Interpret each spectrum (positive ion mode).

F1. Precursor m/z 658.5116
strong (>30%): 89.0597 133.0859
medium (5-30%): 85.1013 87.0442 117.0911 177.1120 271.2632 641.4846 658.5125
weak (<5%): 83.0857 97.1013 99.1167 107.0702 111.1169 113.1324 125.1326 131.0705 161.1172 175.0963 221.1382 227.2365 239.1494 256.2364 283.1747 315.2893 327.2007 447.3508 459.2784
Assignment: [M+NH4]+ of C33H68O11; a weak lead is C13-Alcohol-10-ethoxylate, CCCCCCCCCCCCCOCCOCCOCCOCCOCCOCCOCCOCCOCCOCCO or something close to it. Likely class: Organooxygen compounds. (p = 0.52). Eluted at 6.8 min.
Candidates for C33H68O11 [M+NH4]+, with the chance of each: C13-Alcohol-10-ethoxylate, CCCCCCCCCCCCCOCCOCCOCCOCCOCCOCCOCCOCCOCCOCCO (0.41); CC(C)CCCCCCCCCCOCCOCCOCCOCCOCCOCCOCCOCCOCCOCCO (0.05); none of these (0.54)
Annotated peaks: m/z 658.5125 C33H72NO11+ (precursor); m/z 641.4846 C33H69O11+ (NH3 lost); m/z 315.2893 C19H39O3+; m/z 271.2632 C17H35O2+; m/z 177.1120 C8H17O4+; m/z 133.0859 C6H13O3+; m/z 117.0911 C6H13O2+; m/z 89.0597 C4H9O2+; m/z 87.0442 C4H7O2+; m/z 85.1013 C6H13+

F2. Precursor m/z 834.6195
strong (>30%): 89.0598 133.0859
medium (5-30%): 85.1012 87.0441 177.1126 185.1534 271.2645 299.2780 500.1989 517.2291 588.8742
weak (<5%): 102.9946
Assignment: Tentative composition C41H88NO15+. This scan alone may not settle the call. (p = 0.60). Eluted at 6.8 min.
Candidates for C41H84O15 [M+NH4]+, with the chance of each: CCCCCCCCCCCCCOCCOCCOCCOCCOCCOCCOCCOCCOCCOCCOCCOCCOCCOCCO (0.20); CC(C)CCCCCCCCCCOCCOCCOCCOCCOCCOCCOCCOCCOCCOCCOCCOCCOCCOCCO (0.03); none of these (0.77)
Annotated peaks: m/z 271.2645 C17H35O2+; m/z 185.1534 C11H21O2+; m/z 177.1126 C8H17O4+; m/z 133.0859 C6H13O3+; m/z 89.0598 C4H9O2+; m/z 87.0441 C4H7O2+; m/z 85.1012 C6H13+

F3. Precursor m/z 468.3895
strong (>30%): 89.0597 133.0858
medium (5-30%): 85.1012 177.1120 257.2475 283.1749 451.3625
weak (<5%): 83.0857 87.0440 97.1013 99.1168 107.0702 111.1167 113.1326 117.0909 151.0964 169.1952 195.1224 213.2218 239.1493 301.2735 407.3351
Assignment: Ion C24H54NO7+, likely [M+NH4]+ of C24H50O7; structure open. Likely class: Organooxygen compounds. (p = 0.82). Eluted at 6.6 min.
Candidates for C24H50O7 [M+NH4]+, with the chance of each: Hexaethylene glycol monododecyl ether, CCCCCCCCCCCCOCCOCCOCCOCCOCCOCCO (0.38); CCCCCCCCCCC(C)OCCOCCOCCOCCOCCOCCO (in silico) (0.05); none of these (0.57)
Annotated peaks: m/z 451.3625 C24H51O7+ (NH3 lost); m/z 283.1749 C12H27O7+; m/z 257.2475 C16H33O2+; m/z 97.1013 C7H13+; m/z 85.1012 C6H13+

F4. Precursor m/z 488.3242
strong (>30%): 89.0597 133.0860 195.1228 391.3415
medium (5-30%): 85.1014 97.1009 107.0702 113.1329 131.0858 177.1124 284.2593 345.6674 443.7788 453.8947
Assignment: [M+NH4]+ of C22H46O8S; probably CCCCCCCCCCCCCCOCCOCCOCCOCCOS(=O)(=O)O or a near isomer. Likely class: Organic sulfuric acids and derivatives. (p = 0.74). Eluted at 6.9 min.
Candidates for C22H46O8S [M+NH4]+, with the chance of each: CCCCCCCCCCCCCCOCCOCCOCCOCCOS(=O)(=O)O (0.74); none of these (0.26)
Annotated peaks: m/z 391.3415 C22H47O5+ (H3NO3S lost); m/z 195.1228 C8H19O5+; m/z 177.1124 C8H17O4+; m/z 133.0860 C6H13O3+; m/z 131.0858 C10H11+; m/z 113.1329 C8H17+; m/z 107.0702 C4H11O3+; m/z 97.1009 C7H13+; m/z 89.0597 C4H9O2+; m/z 85.1014 C6H13+

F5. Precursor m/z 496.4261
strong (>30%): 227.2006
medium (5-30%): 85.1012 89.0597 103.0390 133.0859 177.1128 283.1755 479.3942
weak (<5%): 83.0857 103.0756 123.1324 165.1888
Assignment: Fragments with one fitting formula: 133.0859 C6H13O3+, 103.0390 C4H7O3+, 89.0597 C4H9O2+, 85.1012 C6H13+. Often a marker: 133.0859 (polyethylene glycol unit), 89.0597 (polyethylene glycol unit); isomers are possible. No confident formula. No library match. Eluted at 6.8 min.

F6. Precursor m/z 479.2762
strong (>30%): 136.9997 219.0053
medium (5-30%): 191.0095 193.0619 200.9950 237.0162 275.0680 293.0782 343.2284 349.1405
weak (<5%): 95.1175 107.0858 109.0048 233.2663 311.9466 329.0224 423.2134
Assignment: Candidate ion formulas, none certain: C23H44O8P+, score 0.65; C28H40NaO5+, score 0.14. The first would be C23H43O8P as [M+H]+. If C23H44O8P+: fragment formulas: 423.2134 C19H36O8P+, 349.1405 C15H26O7P+, 343.2284 C22H31O3+, 293.0782 C11H18O7P+, 237.0162 C7H10O7P+, 219.0053 C7H8O6P+, 200.9950 C7H6O5P+, 193.0619 C7H14O4P+, 191.0095 C6H8O5P+, 136.9997 C3H6O4P+, 109.0048 C2H6O3P+, 107.0858 C8H11+. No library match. Eluted at 6.7 min.

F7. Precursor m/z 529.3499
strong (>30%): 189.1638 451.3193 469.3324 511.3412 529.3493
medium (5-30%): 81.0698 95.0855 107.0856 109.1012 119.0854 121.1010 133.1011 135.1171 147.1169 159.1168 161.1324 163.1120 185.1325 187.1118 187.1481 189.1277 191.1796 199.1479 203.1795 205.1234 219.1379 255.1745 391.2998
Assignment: Tentative composition C30H50NaO6+. This scan alone may not settle the call. (p = 0.81). Eluted at 6.9 min.
Annotated peaks: m/z 529.3493 C30H50NaO6+ (precursor); m/z 511.3412 C30H48NaO5+ (H2O lost); m/z 469.3324 C30H45O4+ (H5NaO2 lost); m/z 391.2998 C28H39O+; m/z 255.1745 C18H23O+; m/z 219.1379 C14H19O2+; m/z 203.1795 C15H23+; m/z 199.1479 C15H19+; m/z 191.1796 C14H23+; m/z 189.1638 C14H21+; m/z 189.1277 C13H17O+; m/z 187.1481 C14H19+; m/z 187.1118 C13H15O+; m/z 185.1325 C14H17+; m/z 163.1120 C11H15O+; m/z 161.1324 C12H17+; m/z 159.1168 C12H15+; m/z 147.1169 C11H15+; m/z 135.1171 C10H15+; m/z 133.1011 C10H13+; m/z 121.1010 C9H13+; m/z 119.0854 C9H11+; m/z 109.1012 C8H13+; m/z 107.0856 C8H11+; m/z 95.0855 C7H11+; m/z 81.0698 C6H9+

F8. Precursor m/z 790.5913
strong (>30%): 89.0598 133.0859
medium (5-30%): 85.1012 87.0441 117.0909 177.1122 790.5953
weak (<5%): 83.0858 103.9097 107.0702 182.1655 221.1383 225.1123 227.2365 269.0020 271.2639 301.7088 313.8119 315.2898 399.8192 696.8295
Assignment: Ion C39H84NO14+, likely [M+NH4]+ of C39H80O14; structure open. (p = 0.83). Eluted at 6.8 min.
Candidates for C39H80O14 [M+NH4]+, with the chance of each: CCCCCCCCCCCCCOCCOCCOCCOCCOCCOCCOCCOCCOCCOCCOCCOCCOCCO (0.45); CC(C)CCCCCCCCCCOCCOCCOCCOCCOCCOCCOCCOCCOCCOCCOCCOCCOCCO (0.05); none of these (0.50)
Annotated peaks: m/z 790.5953 C39H84NO14+ (precursor); m/z 271.2639 C17H35O2+; m/z 177.1122 C8H17O4+; m/z 133.0859 C6H13O3+; m/z 117.0909 C6H13O2+; m/z 89.0598 C4H9O2+; m/z 87.0441 C4H7O2+; m/z 85.1012 C6H13+

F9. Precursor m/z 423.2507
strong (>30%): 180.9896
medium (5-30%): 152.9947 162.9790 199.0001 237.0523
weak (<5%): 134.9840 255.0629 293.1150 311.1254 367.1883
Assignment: Tentatively dibutyl 2-dibutoxyphosphorylbutanedioate, CCCCOC(=O)CC(C(=O)OCCCC)P(=O)(OCCCC)OCCCC (C20H39O7P, [M+H]+). Likely class: Organic phosphonic acids and derivatives. (p = 0.63). Eluted at 6.7 min.
Candidates for C20H39O7P [M+H]+, with the chance of each: dibutyl 2-dibutoxyphosphorylbutanedioate, CCCCOC(=O)CC(C(=O)OCCCC)P(=O)(OCCCC)OCCCC (0.63); none of these (0.37)
Annotated peaks: m/z 237.0523 C8H14O6P+; m/z 199.0001 C4H8O7P+; m/z 180.9896 C4H6O6P+; m/z 162.9790 C4H4O5P+; m/z 152.9947 C3H6O5P+

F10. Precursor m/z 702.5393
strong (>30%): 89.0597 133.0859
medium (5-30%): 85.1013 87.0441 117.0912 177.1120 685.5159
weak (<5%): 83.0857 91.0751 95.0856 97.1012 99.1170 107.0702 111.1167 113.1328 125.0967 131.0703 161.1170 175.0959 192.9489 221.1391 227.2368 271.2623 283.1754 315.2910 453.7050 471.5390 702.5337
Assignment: Ion C35H76NO12+, likely [M+NH4]+ of C35H72O12; structure open. Likely class: Organooxygen compounds. (p = 0.80). Eluted at 6.8 min.
Candidates for C35H72O12 [M+NH4]+, with the chance of each: CCCCCCCCCCCCCOCCOCCOCCOCCOCCOCCOCCOCCOCCOCCOCCO (0.47); CC(C)CCCCCCCCCCOCCOCCOCCOCCOCCOCCOCCOCCOCCOCCOCCO (0.04); none of these (0.49)
Annotated peaks: m/z 702.5337 C35H76NO12+ (precursor); m/z 271.2623 C17H35O2+; m/z 177.1120 C8H17O4+; m/z 133.0859 C6H13O3+; m/z 117.0912 C6H13O2+; m/z 89.0597 C4H9O2+; m/z 87.0441 C4H7O2+; m/z 85.1013 C6H13+

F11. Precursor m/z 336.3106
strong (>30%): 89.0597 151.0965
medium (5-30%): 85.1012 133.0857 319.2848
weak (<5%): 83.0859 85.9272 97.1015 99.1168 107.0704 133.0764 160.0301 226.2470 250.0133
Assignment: [M+NH4]+ of C18H38O4; probably Triethylene Glycol Monododecyl Ether, CCCCCCCCCCCCOCCOCCOCCO or a near isomer. Likely class: Organooxygen compounds. (p = 0.72). Eluted at 6.6 min.
Candidates for C18H38O4 [M+NH4]+, with the chance of each: Triethylene Glycol Monododecyl Ether, CCCCCCCCCCCCOCCOCCOCCO (0.72); 2-[2-[2-(10-methylundecoxy)ethoxy]ethoxy]ethanol, CC(C)CCCCCCCCCOCCOCCOCCO (0.06); 2-[2-[2-(3-methylundecoxy)ethoxy]ethoxy]ethanol, CCCCCCCCC(C)CCOCCOCCOCCO (0.05); 2-[2-[2-(9-methylundecoxy)ethoxy]ethoxy]ethanol, CCC(C)CCCCCCCCOCCOCCOCCO (0.04); 2-[2-[2-(5-methylundecoxy)ethoxy]ethoxy]ethanol, CCCCCCC(C)CCCCOCCOCCOCCO (0.03); none of these (0.10)
Annotated peaks: m/z 319.2848 C18H39O4+ (NH3 lost); m/z 151.0965 C6H15O4+; m/z 107.0704 C4H11O3+; m/z 85.1012 C6H13+

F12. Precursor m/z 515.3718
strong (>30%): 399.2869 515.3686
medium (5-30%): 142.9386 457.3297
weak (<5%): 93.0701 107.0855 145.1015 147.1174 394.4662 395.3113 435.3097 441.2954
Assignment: Fragments with one fitting formula: 147.1174 C11H15+, 145.1015 C11H13+, 107.0855 C8H11+, 93.0701 C7H9+. No confident formula. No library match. Eluted at 6.8 min.

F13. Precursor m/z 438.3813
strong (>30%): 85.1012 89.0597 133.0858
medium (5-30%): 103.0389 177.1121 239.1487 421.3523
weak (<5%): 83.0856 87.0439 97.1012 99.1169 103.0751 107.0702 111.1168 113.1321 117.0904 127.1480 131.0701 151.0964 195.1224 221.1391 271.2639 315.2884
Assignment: Ion C23H52NO6+, likely [M+NH4]+ of C23H48O6; structure open. Likely class: Organooxygen compounds. This scan alone may not settle the call. (p = 0.89). Eluted at 6.6 min.
Candidates for C23H48O6 [M+NH4]+, with the chance of each: 2-[2-[2-[2-(2-tridecoxyethoxy)ethoxy]ethoxy]ethoxy]ethanol, CCCCCCCCCCCCCOCCOCCOCCOCCOCCO (0.24); none of these (0.76)
Annotated peaks: m/z 421.3523 C23H49O6+ (NH3 lost); m/z 239.1487 C10H23O6+; m/z 195.1224 C8H19O5+; m/z 103.0389 C4H7O3+; m/z 85.1012 C6H13+

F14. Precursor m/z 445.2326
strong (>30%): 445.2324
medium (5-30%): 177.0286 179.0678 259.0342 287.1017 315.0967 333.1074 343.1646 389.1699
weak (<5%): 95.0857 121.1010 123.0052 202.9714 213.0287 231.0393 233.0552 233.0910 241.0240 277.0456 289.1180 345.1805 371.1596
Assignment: Tentatively dibutyl 2-dibutoxyphosphorylbutanedioate, CCCCOC(=O)CC(C(=O)OCCCC)P(=O)(OCCCC)OCCCC (C20H39O7P, [M+Na]+). Likely class: Organic phosphonic acids and derivatives. (p = 0.54). Eluted at 6.7 min.
Candidates for C20H39O7P [M+Na]+, with the chance of each: dibutyl 2-dibutoxyphosphorylbutanedioate, CCCCOC(=O)CC(C(=O)OCCCC)P(=O)(OCCCC)OCCCC (0.54); CC(C)COC(=O)CC(C(=O)OCC(C)C)P(=O)(OCC(C)C)OCC(C)C (in silico) (0.06); none of these (0.40)
Annotated peaks: m/z 445.2324 C20H39NaO7P+ (precursor); m/z 389.1699 C16H31NaO7P+ (C4H8 lost); m/z 371.1596 C16H29NaO6P+ (C4H10O lost); m/z 345.1805 C15H31NaO5P+; m/z 343.1646 C15H29NaO5P+; m/z 333.1074 C12H23NaO7P+; m/z 315.0967 C12H21NaO6P+; m/z 289.1180 C11H23NaO5P+; m/z 287.1017 C11H21NaO5P+; m/z 277.0456 C8H15NaO7P+; m/z 259.0342 C8H13NaO6P+; m/z 231.0393 C7H13NaO5P+; m/z 213.0287 C7H11NaO4P+; m/z 202.9714 C4H5NaO6P+; m/z 179.0678 C8H12NaO3+; m/z 177.0286 C4H11NaO4P+

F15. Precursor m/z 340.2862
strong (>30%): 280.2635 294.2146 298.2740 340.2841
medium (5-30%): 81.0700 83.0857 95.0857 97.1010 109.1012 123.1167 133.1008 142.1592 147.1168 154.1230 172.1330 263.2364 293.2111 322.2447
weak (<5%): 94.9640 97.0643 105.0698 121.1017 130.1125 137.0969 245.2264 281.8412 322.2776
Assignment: Tentative composition C20H38NO3+. (p = 0.79). Eluted at 6.8 min.
Annotated peaks: m/z 340.2841 C20H38NO3+ (precursor); m/z 298.2740 C18H36NO2+ (C2H2O lost); m/z 280.2635 C18H34NO+ (C2H4O2 lost); m/z 263.2364 C18H31O+ (C2H7NO2 lost); m/z 172.1330 C9H18NO2+; m/z 154.1230 C9H16NO+; m/z 147.1168 C11H15+; m/z 142.1592 C9H20N+; m/z 133.1008 C10H13+; m/z 123.1167 C9H15+; m/z 109.1012 C8H13+; m/z 105.0698 C8H9+; m/z 97.1010 C7H13+; m/z 95.0857 C7H11+; m/z 83.0857 C6H11+; m/z 81.0700 C6H9+

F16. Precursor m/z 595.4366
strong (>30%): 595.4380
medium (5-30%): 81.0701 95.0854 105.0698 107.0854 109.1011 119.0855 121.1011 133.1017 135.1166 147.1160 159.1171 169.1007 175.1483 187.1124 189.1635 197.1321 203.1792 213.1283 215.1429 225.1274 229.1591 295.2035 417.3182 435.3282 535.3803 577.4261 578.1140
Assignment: Tentative composition C38H59O5+. (p = 0.57). Eluted at 6.7 min.
Annotated peaks: m/z 595.4380 C38H59O5+ (precursor); m/z 577.4261 C38H57O4+ (H2O lost); m/z 535.3803 C35H51O4+ (C3H8O lost); m/z 229.1591 C16H21O+; m/z 225.1274 C16H17O+; m/z 215.1429 C15H19O+; m/z 213.1283 C15H17O+; m/z 203.1792 C15H23+; m/z 197.1321 C15H17+; m/z 189.1635 C14H21+; m/z 187.1124 C13H15O+; m/z 175.1483 C13H19+; m/z 169.1007 C13H13+; m/z 159.1171 C12H15+; m/z 147.1160 C11H15+; m/z 135.1166 C10H15+; m/z 133.1017 C10H13+; m/z 121.1011 C9H13+; m/z 119.0855 C9H11+; m/z 109.1011 C8H13+; m/z 107.0854 C8H11+; m/z 105.0698 C8H9+; m/z 95.0854 C7H11+; m/z 81.0701 C6H9+

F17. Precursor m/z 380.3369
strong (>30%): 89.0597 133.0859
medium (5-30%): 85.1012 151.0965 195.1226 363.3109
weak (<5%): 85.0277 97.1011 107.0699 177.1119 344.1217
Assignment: [M+NH4]+ of C20H42O5; probably 3,6,9,12-Tetraoxatetracosan-1-ol, CCCCCCCCCCCCOCCOCCOCCOCCO or a near isomer. Likely class: Organooxygen compounds. (p = 0.83). Eluted at 6.6 min.
Candidates for C20H42O5 [M+NH4]+, with the chance of each: 3,6,9,12-Tetraoxatetracosan-1-ol, CCCCCCCCCCCCOCCOCCOCCOCCO (0.83); 2-[2-[2-[2-(3-methylundecoxy)ethoxy]ethoxy]ethoxy]ethanol, CCCCCCCCC(C)CCOCCOCCOCCOCCO (0.06); none of these (0.11)
Annotated peaks: m/z 363.3109 C20H43O5+ (NH3 lost); m/z 195.1226 C8H19O5+; m/z 151.0965 C6H15O4+; m/z 107.0699 C4H11O3+; m/z 85.1012 C6H13+

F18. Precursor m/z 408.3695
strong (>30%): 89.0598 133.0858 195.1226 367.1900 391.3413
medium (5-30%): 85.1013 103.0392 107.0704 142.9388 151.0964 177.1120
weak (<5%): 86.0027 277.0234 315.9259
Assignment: Ion C22H50NO5+, likely [M+NH4]+ of C22H46O5; structure open. Likely class: Organooxygen compounds. (p = 0.85). Eluted at 6.8 min.
Candidates for C22H46O5 [M+NH4]+, with the chance of each: 2-[2-[2-(2-tetradecoxyethoxy)ethoxy]ethoxy]ethanol, CCCCCCCCCCCCCCOCCOCCOCCOCCO (0.49); CCCCCCCCCCC(C)CCOCCOCCOCCOCCO (in silico) (0.03); none of these (0.48)
Annotated peaks: m/z 391.3413 C22H47O5+ (NH3 lost); m/z 195.1226 C8H19O5+; m/z 151.0964 C6H15O4+; m/z 107.0704 C4H11O3+; m/z 103.0392 C4H7O3+; m/z 85.1013 C6H13+

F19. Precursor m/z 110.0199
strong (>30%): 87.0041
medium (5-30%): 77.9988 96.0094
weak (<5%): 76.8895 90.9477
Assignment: Reads as magnesium adduct ion (MgC2H4N3O+). (p = 0.92). Eluted at 6.7 min.

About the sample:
Organism listed for the study: Homo sapiens
MS platform: Q Exactive
Material: surface swab
Extract: ethanol
Setting: house
Dataset: Homechem LCMS data
